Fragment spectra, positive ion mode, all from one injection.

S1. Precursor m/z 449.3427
major [30-100%]	95.0855, 271.1694, 449.3415
moderate [10-30%]	69.0700, 83.0856, 107.0856, 109.1012, 121.1012, 123.1168, 379.2629
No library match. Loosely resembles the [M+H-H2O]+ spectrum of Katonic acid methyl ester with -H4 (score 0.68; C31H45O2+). Candidate ion formulas, none certain: C31H45O2+, score 0.26. Fragments with one fitting formula: 123.1168 C9H15+, 109.1012 C8H13+, 107.0856 C8H11+, 95.0855 C7H11+, 83.0856 C6H11+, 69.0700 C5H9+. Elutes at 6.4 min.

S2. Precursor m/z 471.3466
major [30-100%]	95.0855 [C7H11+], 97.0648 [C6H9O+], 107.0855 [C8H11+], 121.1012, 125.0961 [C8H13O+], 149.0961 [C10H13O+], 173.1324 [C13H17+], 429.2996 [C27H41O4+ (C3H6 lost)], 430.3031, 453.3360 [C30H45O3+ (H2O lost)]
C30H47O4+; most likely C30H46O4 as [M+H]+. No structure assigned. (p = 0.82). Elutes at 6.3 min.

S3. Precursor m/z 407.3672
major [30-100%]	69.0700 [C5H9+], 81.0699 [C6H9+], 95.0855 [C7H11+], 109.1012 [C8H13+], 137.1325 [C10H17+], 154.0498, 210.1125, 407.3683 [C30H47+ (precursor)]
moderate [10-30%]	121.1012, 123.1168 [C9H15+]
The ion is C30H47+. (p = 0.99). Elutes at 9.6 min.

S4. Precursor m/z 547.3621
major [30-100%]	529.3502 [C30H50NaO6+ (H2O lost)], 547.3610 [C30H52NaO7+ (precursor)]
moderate [10-30%]	89.0597, 133.0860
minor [0-10%]	71.0856 [C5H11+], 85.1012 [C6H13+], 121.0648 [C8H9O+], 165.0909 [C10H13O2+], 291.2318 [C19H31O2+], 530.3542
Ion formula probably C30H52NaO7+. (p = 0.51). Elutes at 7.1 min.

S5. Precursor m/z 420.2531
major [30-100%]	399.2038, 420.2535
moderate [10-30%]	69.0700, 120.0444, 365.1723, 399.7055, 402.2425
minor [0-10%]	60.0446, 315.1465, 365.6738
Ion formula probably C27H34NO3+. Elutes at 7.6 min.

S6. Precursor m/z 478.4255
major [30-100%]	69.0700 [C5H9+], 71.0856 [C5H11+], 81.0699 [C6H9+], 95.0856 [C7H11+], 99.0805 [C6H11O+], 109.0285 [C6H5O2+], 109.1013 [C8H13+]
moderate [10-30%]	135.1170 [C10H15+], 198.1491 [C11H20NO2+], 310.2823
Ion formula probably C30H56NO3+. (p = 0.86). Elutes at 8.6 min.
Possible structures for C30H52O3 [M+NH4]+ (probability): Protopanaxadiol, CC(C)=CCCC(C)(O)C1CCC2(C)C1C(O)CC1C3(C)CCC(O)C(C)(C)C3CCC12C: 0.14; not listed: 0.86

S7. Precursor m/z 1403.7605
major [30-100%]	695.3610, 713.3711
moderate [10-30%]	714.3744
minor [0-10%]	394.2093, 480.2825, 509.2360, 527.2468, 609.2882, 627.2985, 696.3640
Ion formula probably C70H108N8NaO20+. This ion alone may not settle the call. Some main peaks are unassigned, so the spectrum may be mixed. Elutes at 5.9 min.

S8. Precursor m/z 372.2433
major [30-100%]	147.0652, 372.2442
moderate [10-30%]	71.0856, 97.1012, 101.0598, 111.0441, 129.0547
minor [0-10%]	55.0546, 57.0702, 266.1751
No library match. Formula: undetermined. Fragments with one fitting formula: 147.0652 C6H11O4+, 129.0547 C6H9O3+, 111.0441 C6H7O2+, 101.0598 C5H9O2+, 97.1012 C7H13+, 71.0856 C5H11+, 57.0702 C4H9+, 55.0546 C4H7+. Elutes at 9.0 min.

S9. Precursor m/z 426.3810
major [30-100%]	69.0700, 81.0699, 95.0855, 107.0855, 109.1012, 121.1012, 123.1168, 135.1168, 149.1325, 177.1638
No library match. Formula: undetermined. Fragments with one fitting formula: 149.1325 C11H17+, 135.1168 C10H15+, 123.1168 C9H15+, 109.1012 C8H13+, 107.0855 C8H11+, 95.0855 C7H11+, 81.0699 C6H9+, 69.0700 C5H9+. Elutes at 9.5 min.

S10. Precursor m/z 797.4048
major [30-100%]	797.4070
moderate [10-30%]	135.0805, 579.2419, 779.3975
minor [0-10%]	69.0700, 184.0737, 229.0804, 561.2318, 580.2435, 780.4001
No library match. Formula: undetermined. Fragments with one fitting formula: 135.0805 C9H11O+, 69.0700 C5H9+. Elutes at 7.5 min.

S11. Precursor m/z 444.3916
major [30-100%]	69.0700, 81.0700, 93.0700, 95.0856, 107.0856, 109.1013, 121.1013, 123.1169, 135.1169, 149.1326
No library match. Formula: undetermined. Fragments with one fitting formula: 149.1326 C11H17+, 135.1169 C10H15+, 123.1169 C9H15+, 109.1013 C8H13+, 107.0856 C8H11+, 95.0856 C7H11+, 93.0700 C7H9+, 81.0700 C6H9+, 69.0700 C5H9+. Elutes at 9.9 min.

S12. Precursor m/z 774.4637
major [30-100%]	100.1121 [C6H14N+]
moderate [10-30%]	128.1070 [C7H14NO+], 136.0758 [C8H10NO+], 156.1020 [C8H14NO2+], 220.1333 [C13H18NO2+], 227.1755 [C12H23N2O2+], 273.1809 [C13H25N2O4+], 372.2491 [C18H34N3O5+], 499.3491, 527.3442 [C26H47N4O7+]
Ion formula probably C40H64N5O10+. Class: Peptidomimetics. (p = 0.53). Elutes at 5.8 min.

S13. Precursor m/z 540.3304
major [30-100%]	163.0240 [C5H7O6+], 540.3295 [C32H46NO6+ (precursor)]
moderate [10-30%]	260.0894
minor [0-10%]	162.0163, 164.0316, 170.1540 [C10H20NO+], 184.1697 [C11H22NO+], 185.1732, 264.1234, 284.2659
Ion formula probably C32H46NO6+. This scan alone may not settle the call. (p = 0.61). Elutes at 8.4 min.

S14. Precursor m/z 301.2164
major [30-100%]	109.1012 [C8H13+], 121.1012, 123.1168 [C9H15+], 135.1169 [C10H15+], 169.1011 [C13H13+], 175.1117 [C12H15O+], 211.1483 [C16H19+ (C4H10O2 lost)], 227.1430 [C16H19O+ (C4H10O lost)], 261.0757, 301.2161 [C20H29O2+ (precursor)]
The ion is C20H29O2+. (p = 1.00). Elutes at 7.8 min.
Possible structures for C20H28O2 [M+H]+ (probability): CC1(C)CCCC2(C)C3CC(C4=CCOC4=O)CC3=CCC12: 0.13; Villosin, C=C1CCC2C(C)(C)CCCC2(C)C1C=CC1=CCOC1=O: 0.11; not listed: 0.76

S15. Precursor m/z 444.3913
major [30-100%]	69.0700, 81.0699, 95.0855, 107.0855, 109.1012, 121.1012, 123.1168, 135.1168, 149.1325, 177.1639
Ion formula probably C30H51O2+. What was isolated is the M+1 isotope of that ion. (p = 0.70). Elutes at 9.5 min.

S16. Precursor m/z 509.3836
major [30-100%]	107.0855 [C8H11+], 109.1012 [C8H13+], 125.0961 [C8H13O+], 127.1118 [C8H15O+], 165.1275 [C11H17O+], 181.1223 [C11H17O2+], 183.1380 [C11H19O2+], 455.3516 [C30H47O3+ (3 H2O lost)], 467.3129, 468.3167
C30H53O6+; most likely C30H52O6 as [M+H]+. No structure assigned. Class: Prenol lipids. (p = 0.82). Elutes at 7.1 min.

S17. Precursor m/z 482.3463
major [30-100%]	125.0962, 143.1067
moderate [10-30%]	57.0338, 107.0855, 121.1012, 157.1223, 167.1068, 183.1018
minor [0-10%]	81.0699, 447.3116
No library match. Candidate ion formulas, none certain: C27H48NO6+, score 0.40. Fragments with one fitting formula: 167.1068 C10H15O2+, 157.1223 C9H17O2+, 143.1067 C8H15O2+, 125.0962 C8H13O+, 107.0855 C8H11+, 81.0699 C6H9+, 57.0338 C3H5O+. Elutes at 5.9 min.

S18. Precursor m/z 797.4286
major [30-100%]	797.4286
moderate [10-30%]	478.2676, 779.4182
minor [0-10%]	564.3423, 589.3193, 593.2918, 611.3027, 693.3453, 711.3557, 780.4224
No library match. Formula: undetermined. Precursor loses H2O to 779.4182. Elutes at 6.9 min.

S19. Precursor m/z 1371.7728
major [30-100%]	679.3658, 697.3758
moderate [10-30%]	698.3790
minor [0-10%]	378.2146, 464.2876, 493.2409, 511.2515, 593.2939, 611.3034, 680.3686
Ion formula probably C70H108N8NaO18+. This ion alone may not settle the call. Some main peaks are unassigned, so the spectrum may be mixed. Elutes at 6.9 min.

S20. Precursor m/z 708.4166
major [30-100%]	100.1121 [C6H14N+], 437.2280 [C22H33N2O7+]
moderate [10-30%]	432.2704 [C20H38N3O7+], 592.3230 [C30H46N3O9+], 691.3899 [C35H55N4O10+ (NH3 lost)]
minor [0-10%]	60.0447 [C2H6NO+], 227.1754 [C12H23N2O2+], 333.2019 [C15H29N2O6+], 465.2228 [C23H33N2O8+], 663.3959 [C34H55N4O9+ (CH3NO lost)]
Ion formula probably C35H58N5O10+. This ion alone may not settle the call. (p = 0.58). Elutes at 5.9 min.

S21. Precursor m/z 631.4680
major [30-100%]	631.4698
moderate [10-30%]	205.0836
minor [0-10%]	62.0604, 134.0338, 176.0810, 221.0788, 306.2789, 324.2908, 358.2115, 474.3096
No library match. Formula: undetermined. Fragments with one fitting formula: 62.0604 C2H8NO+. Elutes at 10.9 min.

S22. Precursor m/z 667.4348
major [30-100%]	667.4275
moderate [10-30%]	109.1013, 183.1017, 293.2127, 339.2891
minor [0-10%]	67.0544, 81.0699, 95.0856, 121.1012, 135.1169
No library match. Formula: undetermined. Fragments with one fitting formula: 135.1169 C10H15+, 109.1013 C8H13+, 95.0856 C7H11+, 81.0699 C6H9+, 67.0544 C5H7+. Elutes at 9.9 min.

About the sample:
Species: Alternaria
Instrument: Q Exactive
Sample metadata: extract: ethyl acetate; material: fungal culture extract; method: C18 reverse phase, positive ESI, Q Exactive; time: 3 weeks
Data set: Chemical and Genetic Fungal Diversity
Tags: LCMS, ALTERNARIA
